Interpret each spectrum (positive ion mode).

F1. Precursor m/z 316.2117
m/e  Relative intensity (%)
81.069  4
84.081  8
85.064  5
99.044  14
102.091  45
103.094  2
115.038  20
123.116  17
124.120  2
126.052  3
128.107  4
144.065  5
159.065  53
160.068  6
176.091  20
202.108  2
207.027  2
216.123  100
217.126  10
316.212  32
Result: [M+H]+ of C16H29NO5; a weak lead is COC(=O)CCC(=O)OCCN1C(C)(C)CC(O)CC1(C)C or something close to it. Observed at 14 s.
Fragment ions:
- 81.069: C6H9+
- 84.081: C5H10N+
- 85.064: C5H9O+
- 99.044: C5H7O2+
- 102.091: C5H12NO+
- 115.038: C5H7O3+
- 123.116: C9H15+
- 128.107: C7H14NO+
- 144.065: C6H10NO3+
- 159.065: C7H11O4+
- 176.091: C7H14NO4+
- 216.123: C10H18NO4+
- 316.212: C16H30NO5+ (precursor)
Possible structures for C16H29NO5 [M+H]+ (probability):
- COC(=O)CCC(=O)OCCN1C(C)(C)CC(O)CC1(C)C (0.38)
- C=C(CC(=O)OC)OOCCN1C(C)(C)CC(O)CC1(C)C (0.06)
- COC(=O)CCC(=O)OCCN1C(C)(C)CCC(O)C1(C)C (0.03)
- none of these (0.53)

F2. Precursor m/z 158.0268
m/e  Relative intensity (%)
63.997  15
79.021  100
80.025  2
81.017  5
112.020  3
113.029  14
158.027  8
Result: C6H8NO2S+; most likely C6H7NO2S as [M+H]+. No structure assigned. Observed at 36 s.

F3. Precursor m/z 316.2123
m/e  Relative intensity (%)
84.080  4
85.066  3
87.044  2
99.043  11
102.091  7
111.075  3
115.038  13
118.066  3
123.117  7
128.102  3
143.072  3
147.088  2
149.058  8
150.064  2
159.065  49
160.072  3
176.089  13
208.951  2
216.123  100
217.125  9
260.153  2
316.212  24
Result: [M+H]+ of C16H29NO5; best candidate, uncertain: COC(=O)CCC(=O)OCCN1C(C)(C)CC(O)CC1(C)C. Observed at 97 s.
Fragment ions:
- 102.091: C5H12NO+
- 123.117: C9H15+
- 149.058: C9H9O2+
- 159.065: C7H11O4+
- 216.123: C10H18NO4+
- 316.212: C16H30NO5+ (precursor)
Possible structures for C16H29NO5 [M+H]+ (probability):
- COC(=O)CCC(=O)OCCN1C(C)(C)CC(O)CC1(C)C (0.53)
- C=C(CC(=O)OC)OOCCN1C(C)(C)CC(O)CC1(C)C (0.06)
- COC(=O)CCC(=O)OCCN1C(C)(C)CCC(O)C1(C)C (0.03)
- none of these (0.38)

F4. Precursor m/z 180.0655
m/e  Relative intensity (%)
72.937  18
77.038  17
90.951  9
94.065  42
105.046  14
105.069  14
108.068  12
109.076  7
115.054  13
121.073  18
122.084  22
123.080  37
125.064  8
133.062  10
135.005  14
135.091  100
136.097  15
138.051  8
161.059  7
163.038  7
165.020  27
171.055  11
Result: Best ion formula, uncertain: C9H10NO3+. Much of the strong signal is not assigned to this ion. Observed at 133 s.

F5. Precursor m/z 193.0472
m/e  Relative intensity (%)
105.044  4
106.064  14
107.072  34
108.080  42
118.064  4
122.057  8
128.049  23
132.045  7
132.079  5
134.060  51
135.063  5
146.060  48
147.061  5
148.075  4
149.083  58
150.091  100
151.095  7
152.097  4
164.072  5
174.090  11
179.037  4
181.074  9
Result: Best ion formula, uncertain: C8H10NaO4+. Another ion of the same compound would help confirm this. Much of the strong signal is not assigned to this ion. Observed at 144 s.

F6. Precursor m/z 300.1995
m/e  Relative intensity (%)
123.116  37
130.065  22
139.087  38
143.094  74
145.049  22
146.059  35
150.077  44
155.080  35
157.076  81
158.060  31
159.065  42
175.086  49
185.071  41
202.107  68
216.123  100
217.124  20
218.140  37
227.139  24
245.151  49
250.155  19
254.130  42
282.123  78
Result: Not annotated. Observed at 154 s.

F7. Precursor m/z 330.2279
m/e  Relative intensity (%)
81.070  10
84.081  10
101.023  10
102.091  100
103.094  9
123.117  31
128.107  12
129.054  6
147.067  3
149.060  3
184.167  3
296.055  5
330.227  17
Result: C17H32NO5+; most likely C17H31NO5 as [M+H]+. No structure assigned. Likely class: Fatty Acyls. Observed at 162 s.
Fragment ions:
- 81.070: C6H9+
- 84.081: C5H10N+
- 101.023: C4H5O3+
- 102.091: C5H12NO+
- 123.117: C9H15+
- 128.107: C7H14NO+
- 129.054: C6H9O3+
- 330.227: C17H32NO5+ (precursor)
Possible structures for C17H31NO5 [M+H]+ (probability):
- CCOC(=O)CCC(=O)OC1CC(C)(C)N(CCO)C(C)(C)C1 (in silico) (0.20)
- CCOC(=O)CCC(=O)OC(C)N1C(C)(C)CC(O)CC1(C)C (0.03)
- none of these (0.77)

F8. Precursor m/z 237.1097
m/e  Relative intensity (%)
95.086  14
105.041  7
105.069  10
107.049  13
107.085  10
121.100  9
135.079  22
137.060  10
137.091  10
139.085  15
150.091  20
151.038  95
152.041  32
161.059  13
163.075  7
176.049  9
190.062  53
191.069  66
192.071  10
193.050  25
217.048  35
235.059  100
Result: Best ion formula, uncertain: C13H17O4+. Observed at 170 s.

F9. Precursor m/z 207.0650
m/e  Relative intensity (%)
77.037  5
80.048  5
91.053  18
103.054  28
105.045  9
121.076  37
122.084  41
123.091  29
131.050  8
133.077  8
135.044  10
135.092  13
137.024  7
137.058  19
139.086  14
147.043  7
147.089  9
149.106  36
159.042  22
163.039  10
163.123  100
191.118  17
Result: Best ion formula, uncertain: C11H11O4+. Much of the strong signal is not assigned to this ion. Observed at 170 s.

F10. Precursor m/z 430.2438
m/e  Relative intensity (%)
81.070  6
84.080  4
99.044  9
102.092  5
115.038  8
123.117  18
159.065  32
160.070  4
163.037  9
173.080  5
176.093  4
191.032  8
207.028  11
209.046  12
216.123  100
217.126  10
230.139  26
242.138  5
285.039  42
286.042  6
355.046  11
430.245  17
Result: Likely COC(=O)CCC(=O)OCCN1C(C)(C)CC(OC(=O)CCC(=O)OC)CC1(C)C (C21H35NO8, [M+H]+). Observed at 172 s.
Fragment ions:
- 81.070: C6H9+
- 84.080: C5H10N+ tetrahydropyridinium (piperidine type)
- 99.044: C5H7O2+
- 102.092: C5H12NO+
- 115.038: C5H7O3+ (piece *C(=O)CCC(=O)OC)
- 123.117: C9H15+
- 159.065: C7H11O4+ (piece *CCOC(=O)CCC(=O)OC)
- 173.080: C8H13O4+
- 207.028: C10H7O5+
- 209.046: C13H7NO2+•
- 216.123: C10H18NO4+
- 230.139: C11H20NO4+
- 242.138: C12H20NO4+
- 430.245: C21H36NO8+ (precursor)
Possible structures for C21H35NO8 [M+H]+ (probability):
- COC(=O)CCC(=O)OCCN1C(C)(C)CC(OC(=O)CCC(=O)OC)CC1(C)C (0.73)
- none of these (0.27)

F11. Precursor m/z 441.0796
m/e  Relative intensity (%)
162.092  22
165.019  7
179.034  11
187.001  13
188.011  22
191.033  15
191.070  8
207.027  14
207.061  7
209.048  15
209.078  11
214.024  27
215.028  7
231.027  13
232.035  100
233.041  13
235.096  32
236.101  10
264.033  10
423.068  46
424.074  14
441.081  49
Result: Best ion formula, uncertain: C20H18NaO10+. Another ion of the same compound would help confirm this. Observed at 181 s.

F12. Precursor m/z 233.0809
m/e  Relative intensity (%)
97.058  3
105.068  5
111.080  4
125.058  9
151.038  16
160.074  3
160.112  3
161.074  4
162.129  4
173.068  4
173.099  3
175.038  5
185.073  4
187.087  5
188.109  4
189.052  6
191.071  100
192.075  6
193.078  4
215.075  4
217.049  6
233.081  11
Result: C13H13O4+; most likely C13H12O4 as [M+H]+. No structure assigned. This scan alone may not settle the call. Observed at 185 s.
Fragment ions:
- 151.038: C8H7O3+ loss of C5H6O
- 175.038: C10H7O3+ loss of C3H6O
- 191.071: C11H11O3+ loss of C2H2O
- 217.049: C12H9O4+ loss of CH4
- 233.081: C13H13O4+ (precursor)

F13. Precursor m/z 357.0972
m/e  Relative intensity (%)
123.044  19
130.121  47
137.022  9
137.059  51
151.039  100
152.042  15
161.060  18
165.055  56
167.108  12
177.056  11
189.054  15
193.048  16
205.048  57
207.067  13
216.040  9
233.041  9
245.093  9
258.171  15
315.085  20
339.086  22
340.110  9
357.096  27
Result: C19H17O7+; most likely C19H16O7 as [M+H]+. No structure assigned. Observed at 189 s.
Fragment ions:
- 123.044: C7H7O2+
- 137.022: C7H5O3+
- 137.059: C8H9O2+
- 151.039: C8H7O3+
- 161.060: C10H9O2+
- 165.055: C9H9O3+
- 189.054: C11H9O3+
- 193.048: C10H9O4+
- 205.048: C11H9O4+
- 315.085: C17H15O6+ loss of C2H2O
- 339.086: C19H15O6+ loss of H2O
- 357.096: C19H17O7+ (precursor)
Possible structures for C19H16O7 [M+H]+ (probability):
- O-methylated SMA93, COc1cc(O)c2c(=O)oc(CC(=O)c3c(C)cc(O)cc3O)cc2c1 (0.39)
- COc1cc(C2CC(=O)Oc3ccc(C(C)=O)c(O)c32)cc2c1OCO2 (0.04)
- none of these (0.57)

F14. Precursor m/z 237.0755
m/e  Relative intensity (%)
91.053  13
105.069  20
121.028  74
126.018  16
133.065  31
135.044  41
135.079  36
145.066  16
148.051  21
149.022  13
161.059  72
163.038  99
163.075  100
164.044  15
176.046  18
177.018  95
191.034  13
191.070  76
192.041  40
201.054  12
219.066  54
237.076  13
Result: [M+H]+ of C12H12O5; best candidate, uncertain: Orthosporin, CC(O)Cc1cc2cc(O)cc(O)c2c(=O)o1. Likely class: Isocoumarins and derivatives. Observed at 190 s.
Fragment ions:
- 105.069: C8H9+
- 121.028: C7H5O2+
- 133.065: C9H9O+
- 135.044: C8H7O2+
- 148.051: C9H8O2+•
- 149.022: C8H5O3+ loss of C4H8O2
- 161.059: C10H9O2+ loss of C2H4O3
- 163.038: C9H7O3+ loss of C3H6O2
- 163.075: C10H11O2+ loss of C2H2O3
- 176.046: C10H8O3+•
- 177.018: C9H5O4+ loss of C3H8O
- 191.070: C11H11O3+ loss of CH2O2
- 192.041: C10H8O4+•
- 201.054: C12H9O3+ loss of 2 H2O
- 237.076: C12H13O5+ (precursor)
Possible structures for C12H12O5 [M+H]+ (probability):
- Orthosporin, CC(O)Cc1cc2cc(O)cc(O)c2c(=O)o1 (0.66)
- none of these (0.34)

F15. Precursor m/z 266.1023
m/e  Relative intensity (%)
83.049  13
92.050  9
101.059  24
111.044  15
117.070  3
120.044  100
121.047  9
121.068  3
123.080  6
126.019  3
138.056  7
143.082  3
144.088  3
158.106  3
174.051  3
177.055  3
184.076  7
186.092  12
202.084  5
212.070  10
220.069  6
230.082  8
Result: Likely 2-(5-carboxypentanoylamino)benzoic acid, O=C(O)CCCCC(=O)Nc1ccccc1C(=O)O (C13H15NO5, [M+H]+). Likely class: Benzene and substituted derivatives. Observed at 195 s.
Fragment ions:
- 83.049: C5H7O+
- 92.050: C6H6N+
- 101.059: C5H9O2+ (piece *CCCCC(=O)O)
- 111.044: C6H7O2+
- 120.044: C7H6NO+
- 123.080: C8H11O+
- 184.076: C12H10NO+ loss of CH6O4
- 186.092: C12H12NO+ loss of CH4O4
- 212.070: C13H10NO2+ loss of 3 H2O
Possible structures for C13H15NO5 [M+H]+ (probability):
- 2-(5-carboxypentanoylamino)benzoic acid, O=C(O)CCCCC(=O)Nc1ccccc1C(=O)O (0.71)
- none of these (0.29)

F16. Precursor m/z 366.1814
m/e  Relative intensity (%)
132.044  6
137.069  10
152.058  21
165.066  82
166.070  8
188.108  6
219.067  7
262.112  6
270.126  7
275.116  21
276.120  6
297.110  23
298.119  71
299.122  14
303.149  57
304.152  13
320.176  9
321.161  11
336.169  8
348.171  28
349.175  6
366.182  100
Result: [M+H]+ of C21H23N3O3; probably Brevianamide A, CC1(C)C2CC34CCCN3C(=O)C2(CC12Nc1ccccc1C2=O)N=C4O or a near isomer. Observed at 198 s.
Fragment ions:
- 132.044: C8H6NO+
- 152.058: C7H8N2O2+•
- 165.066: C8H9N2O2+
- 275.116: C18H15N2O+ loss of C3H9NO2
- 297.110: C16H15N3O3+•
- 303.149: C20H19N2O+ loss of CH5NO2
- 336.169: C20H22N3O2+ loss of CH2O
- 348.171: C21H22N3O2+ loss of H2O
- 366.182: C21H24N3O3+ (precursor)
Possible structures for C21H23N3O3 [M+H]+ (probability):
- Brevianamide A, CC1(C)C2CC34CCCN3C(=O)C2(CC12Nc1ccccc1C2=O)N=C4O (0.36)
- Brevianamide Y, CC1(C)C2CC34CCCN3C(=O)C2(CC12C(=O)Nc1ccccc12)NC4=O (0.07)
- Brevianamide C, CC(C)C1CC23CCCN2C(=O)C1(C=C1Nc2ccccc2C1=O)NC3=O (0.04)
- none of these (0.53)

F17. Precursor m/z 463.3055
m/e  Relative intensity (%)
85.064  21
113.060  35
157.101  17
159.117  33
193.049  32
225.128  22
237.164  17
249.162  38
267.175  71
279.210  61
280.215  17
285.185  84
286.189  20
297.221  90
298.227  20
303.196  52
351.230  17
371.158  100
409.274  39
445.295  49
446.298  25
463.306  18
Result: C27H43O6+; most likely C27H42O6 as [M+H]+. No structure assigned. Observed at 198 s.
Fragment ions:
- 85.064: C5H9O+
- 113.060: C6H9O2+
- 157.101: C12H13+
- 159.117: C12H15+
- 193.049: C10H9O4+
- 237.164: C18H21+
- 249.162: C19H21+
- 285.185: C19H25O2+
- 297.221: C21H29O+
- 351.230: C24H31O2+
- 409.274: C27H37O3+ loss of 3 H2O
- 445.295: C27H41O5+ loss of H2O
- 463.306: C27H43O6+ (precursor)

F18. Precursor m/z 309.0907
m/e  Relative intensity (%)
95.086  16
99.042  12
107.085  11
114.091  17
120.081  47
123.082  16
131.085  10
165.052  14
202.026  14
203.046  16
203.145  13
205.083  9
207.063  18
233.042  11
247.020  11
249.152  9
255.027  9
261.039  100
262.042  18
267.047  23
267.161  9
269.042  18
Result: Best ion formula, uncertain: C14H17N2O4S+. This scan alone may not settle the call. Much of the strong signal is not assigned to this ion. Observed at 199 s.

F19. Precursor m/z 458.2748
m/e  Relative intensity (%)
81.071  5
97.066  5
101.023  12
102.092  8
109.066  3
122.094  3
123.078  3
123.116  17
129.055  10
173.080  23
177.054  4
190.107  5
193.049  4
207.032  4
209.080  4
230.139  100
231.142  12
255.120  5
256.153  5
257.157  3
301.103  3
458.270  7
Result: C23H40NO8+; most likely C23H39NO8 as [M+H]+. No structure assigned. Likely class: Carboxylic acids and derivatives. Observed at 203 s.
Fragment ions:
- 81.071: C6H9+
- 101.023: C4H5O3+
- 123.116: C9H15+
- 129.055: C6H9O3+
- 173.080: C8H13O4+
- 177.054: C10H9O3+
- 190.107: C8H16NO4+
- 193.049: C10H9O4+
- 209.080: C11H13O4+
- 230.139: C11H20NO4+
- 256.153: C13H22NO4+
- 458.270: C23H40NO8+ (precursor)
Possible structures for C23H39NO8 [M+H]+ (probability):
- CCOC(=O)CCC(=O)OCCN1C(C)(C)CC(OC(=O)CCC(=O)OCC)CC1(C)C (in silico) (0.22)
- none of these (0.78)

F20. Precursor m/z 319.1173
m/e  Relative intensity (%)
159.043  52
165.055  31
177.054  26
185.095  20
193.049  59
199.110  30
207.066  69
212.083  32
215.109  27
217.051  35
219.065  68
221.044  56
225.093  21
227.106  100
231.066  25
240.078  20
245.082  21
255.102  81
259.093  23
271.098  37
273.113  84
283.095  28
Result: C17H19O6+; most likely C17H18O6 as [M+H]+. No structure assigned. Observed at 209 s.

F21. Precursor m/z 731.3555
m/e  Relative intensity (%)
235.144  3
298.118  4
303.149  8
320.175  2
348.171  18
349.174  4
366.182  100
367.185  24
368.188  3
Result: Best ion formula, uncertain: C42H47N6O6+. Observed at 210 s.
Fragment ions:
- 303.149: C20H19N2O+
- 348.171: C23H24O3+•
- 366.182: C23H26O4+•

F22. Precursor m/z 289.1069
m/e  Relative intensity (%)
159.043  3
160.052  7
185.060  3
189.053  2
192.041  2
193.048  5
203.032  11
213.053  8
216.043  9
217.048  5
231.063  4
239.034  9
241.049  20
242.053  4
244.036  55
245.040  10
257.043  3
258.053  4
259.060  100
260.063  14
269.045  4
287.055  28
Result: C16H17O5+; most likely C16H16O5 as [M+H]+. No structure assigned. Observed at 218 s.
Fragment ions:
- 203.032: C11H7O4+ loss of C5H10O
- 241.049: C14H9O4+ loss of C2H8O
- 259.060: C14H11O5+ loss of C2H6
Possible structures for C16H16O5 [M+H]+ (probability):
- 5,10-dimethoxy-2,2-dimethylpyrano[3,2-g]chromen-8-one, COc1c2c(c(OC)c3oc(=O)ccc13)OC(C)(C)C=C2 (0.44)
- 1,2,3,4-tetramethoxydibenzofuran, COc1c(OC)c(OC)c2c(oc3ccccc32)c1OC (0.12)
- 4,9-dimethoxy-7-propan-2-ylfuro[3,2-g]chromen-5-one, COc1c2occc2c(OC)c2c(=O)cc(C(C)C)oc12 (0.07)
- none of these (0.37)

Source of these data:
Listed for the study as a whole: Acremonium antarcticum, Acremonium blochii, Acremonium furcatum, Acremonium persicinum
Instrument: impact HD
Preparation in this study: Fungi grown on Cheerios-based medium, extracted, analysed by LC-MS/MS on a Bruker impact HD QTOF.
Method: LC-MS/MS, Bruker impact HD
Medium: Cheerios-based medium
Dataset: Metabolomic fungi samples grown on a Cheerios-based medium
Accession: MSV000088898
